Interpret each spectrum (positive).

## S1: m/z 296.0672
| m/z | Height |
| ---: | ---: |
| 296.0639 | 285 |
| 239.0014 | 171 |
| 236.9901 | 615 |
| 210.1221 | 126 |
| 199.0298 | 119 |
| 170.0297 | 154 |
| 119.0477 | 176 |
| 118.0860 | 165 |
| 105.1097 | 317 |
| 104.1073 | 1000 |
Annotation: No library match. No formula scored well. Retention 0.3 min.

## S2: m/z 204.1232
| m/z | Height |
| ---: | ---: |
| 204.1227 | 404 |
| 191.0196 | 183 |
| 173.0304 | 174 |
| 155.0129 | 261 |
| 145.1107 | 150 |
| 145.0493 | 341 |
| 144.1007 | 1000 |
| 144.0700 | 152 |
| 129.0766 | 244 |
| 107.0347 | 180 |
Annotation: Ion formula probably C9H18NO4+. Some main peaks are unassigned, so the spectrum may be mixed. Retention 0.3 min.

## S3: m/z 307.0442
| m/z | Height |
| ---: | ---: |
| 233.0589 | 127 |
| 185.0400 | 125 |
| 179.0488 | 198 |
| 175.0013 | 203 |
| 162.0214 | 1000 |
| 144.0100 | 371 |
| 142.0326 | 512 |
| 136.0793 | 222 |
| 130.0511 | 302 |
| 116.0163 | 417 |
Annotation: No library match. No formula scored well. Precursor loses C5H8O4 to 175.0013. Retention 0.4 min.

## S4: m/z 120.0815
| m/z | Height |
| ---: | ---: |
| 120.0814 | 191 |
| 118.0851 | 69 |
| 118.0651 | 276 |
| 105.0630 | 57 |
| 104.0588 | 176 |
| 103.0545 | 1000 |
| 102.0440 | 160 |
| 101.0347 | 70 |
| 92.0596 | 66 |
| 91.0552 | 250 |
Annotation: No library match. No formula scored well. Precursor loses NH3 to 103.0545. Fragments with one fitting formula: 118.0651 C8H8N+, 103.0545 C8H7+. Retention 0.5 min.

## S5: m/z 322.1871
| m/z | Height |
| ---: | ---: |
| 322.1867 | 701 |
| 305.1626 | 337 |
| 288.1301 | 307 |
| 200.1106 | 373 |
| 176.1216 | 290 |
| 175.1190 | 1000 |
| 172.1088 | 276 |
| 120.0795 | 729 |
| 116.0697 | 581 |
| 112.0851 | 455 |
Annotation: C15H24N5O3+; most likely C15H23N5O3 as [M+H]+. No structure assigned. Retention 0.5 min.

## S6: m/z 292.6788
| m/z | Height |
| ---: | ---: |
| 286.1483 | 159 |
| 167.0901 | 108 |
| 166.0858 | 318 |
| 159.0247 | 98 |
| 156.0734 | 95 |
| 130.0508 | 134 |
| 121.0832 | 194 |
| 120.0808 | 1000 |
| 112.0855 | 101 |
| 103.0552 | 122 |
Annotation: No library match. No formula scored well. Retention 0.5 min.

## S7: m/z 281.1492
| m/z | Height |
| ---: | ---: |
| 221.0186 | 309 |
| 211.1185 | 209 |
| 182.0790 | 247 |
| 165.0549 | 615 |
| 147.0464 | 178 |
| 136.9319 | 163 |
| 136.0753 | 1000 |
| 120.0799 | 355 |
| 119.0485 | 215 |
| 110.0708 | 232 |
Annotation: C14H21N2O4+; most likely C14H20N2O4 as [M+H]+. No structure assigned. Likely class: Carboxylic acids and derivatives. Confidence 0.96. Retention 0.6 min.
Chance of each structure for C14H20N2O4 [M+H]+: Val-Tyr, CC(C)C(N)C(=O)NC(Cc1ccc(O)cc1)C(=O)O (26%) | 2-(5-aminopentanoylamino)-3-(4-hydroxyphenyl)propanoic acid, NCCCCC(=O)NC(Cc1ccc(O)cc1)C(=O)O (9%) | 2-(3-aminopentanoylamino)-3-(4-hydroxyphenyl)propanoic acid, CCC(N)CC(=O)NC(Cc1ccc(O)cc1)C(=O)O (4%) | none of these (61%)

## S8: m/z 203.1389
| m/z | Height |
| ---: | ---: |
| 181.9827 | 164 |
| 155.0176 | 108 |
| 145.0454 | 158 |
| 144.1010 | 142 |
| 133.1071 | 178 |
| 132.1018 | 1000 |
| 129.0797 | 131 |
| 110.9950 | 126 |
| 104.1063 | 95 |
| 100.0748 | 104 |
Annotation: C9H19N2O3+; most likely C9H18N2O3 as [M+H]+. No structure assigned. Likely class: Carboxylic acids and derivatives. Confidence 0.79. Retention 0.7 min.

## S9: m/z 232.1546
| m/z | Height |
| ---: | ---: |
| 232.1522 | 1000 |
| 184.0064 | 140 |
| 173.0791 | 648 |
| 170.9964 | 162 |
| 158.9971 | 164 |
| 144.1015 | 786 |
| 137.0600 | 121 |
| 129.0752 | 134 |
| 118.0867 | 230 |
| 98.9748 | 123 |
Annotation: Ion formula probably C11H22NO4+. Retention 0.7 min.

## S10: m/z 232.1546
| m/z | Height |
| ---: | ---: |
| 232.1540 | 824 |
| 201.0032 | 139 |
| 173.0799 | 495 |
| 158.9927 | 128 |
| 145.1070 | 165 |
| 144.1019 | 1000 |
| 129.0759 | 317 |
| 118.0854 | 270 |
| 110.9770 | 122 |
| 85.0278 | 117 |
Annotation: Ion formula probably C11H22NO4+. Confidence 0.66. Retention 0.8 min.

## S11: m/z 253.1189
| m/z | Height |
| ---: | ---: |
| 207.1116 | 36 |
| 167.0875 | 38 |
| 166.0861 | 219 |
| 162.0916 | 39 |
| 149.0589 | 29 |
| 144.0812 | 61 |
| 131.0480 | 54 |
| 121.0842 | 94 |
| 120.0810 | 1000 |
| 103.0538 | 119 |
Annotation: Tentatively Ser-phe, NC(CO)C(=O)NC(Cc1ccccc1)C(=O)O or a related isomer (C12H16N2O4, [M+H]+). Confidence 0.67. Retention 0.8 min.
Chance of each structure for C12H16N2O4 [M+H]+: Ser-phe, NC(CO)C(=O)NC(Cc1ccccc1)C(=O)O (67%) | none of these (33%)

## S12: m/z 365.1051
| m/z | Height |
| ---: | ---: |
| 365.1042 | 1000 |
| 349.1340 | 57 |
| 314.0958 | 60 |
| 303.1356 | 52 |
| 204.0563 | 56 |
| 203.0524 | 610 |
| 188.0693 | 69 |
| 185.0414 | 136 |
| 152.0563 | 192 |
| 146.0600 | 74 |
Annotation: Ion formula probably C12H22NaO11+. Confidence 0.86. Retention 0.8 min.

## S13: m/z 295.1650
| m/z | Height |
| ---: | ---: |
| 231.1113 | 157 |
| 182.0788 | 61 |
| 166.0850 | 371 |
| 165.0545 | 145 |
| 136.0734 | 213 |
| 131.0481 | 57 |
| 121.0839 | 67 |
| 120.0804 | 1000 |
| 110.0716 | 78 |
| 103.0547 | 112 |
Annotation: Ion formula probably C15H23N2O4+. Likely class: Carboxylic acids and derivatives. Confidence 0.63. Retention 1.0 min.
Chance of each structure for C15H22N2O4 [M+H]+: H-Leu-Tyr-OH, CC(C)CC(N)C(=O)NC(Cc1ccc(O)cc1)C(=O)O (7%) | 2-(6-aminohexanoylamino)-3-(4-hydroxyphenyl)propanoic acid, NCCCCCC(=O)NC(Cc1ccc(O)cc1)C(=O)O (6%) | none of these (87%)

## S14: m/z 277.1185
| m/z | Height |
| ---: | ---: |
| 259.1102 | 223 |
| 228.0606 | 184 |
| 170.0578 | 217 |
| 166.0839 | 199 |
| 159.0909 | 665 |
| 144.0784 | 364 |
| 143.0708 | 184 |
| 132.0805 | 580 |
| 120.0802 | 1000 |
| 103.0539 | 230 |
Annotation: C14H17N2O4+; most likely C14H16N2O4 as [M+H]+. No structure assigned. Confidence 0.84. Retention 1.0 min.

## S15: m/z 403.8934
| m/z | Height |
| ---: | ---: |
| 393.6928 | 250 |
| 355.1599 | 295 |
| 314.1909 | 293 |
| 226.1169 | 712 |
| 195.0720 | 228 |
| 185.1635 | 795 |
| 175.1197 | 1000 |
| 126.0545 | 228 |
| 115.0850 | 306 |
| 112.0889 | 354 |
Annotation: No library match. No formula scored well. Retention 1.1 min.

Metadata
Organism: Mus musculus
Instrument: maXis
Preparation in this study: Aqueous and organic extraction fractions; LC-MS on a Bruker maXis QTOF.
Extract: aqueous
Title: Mouse dataset
MassIVE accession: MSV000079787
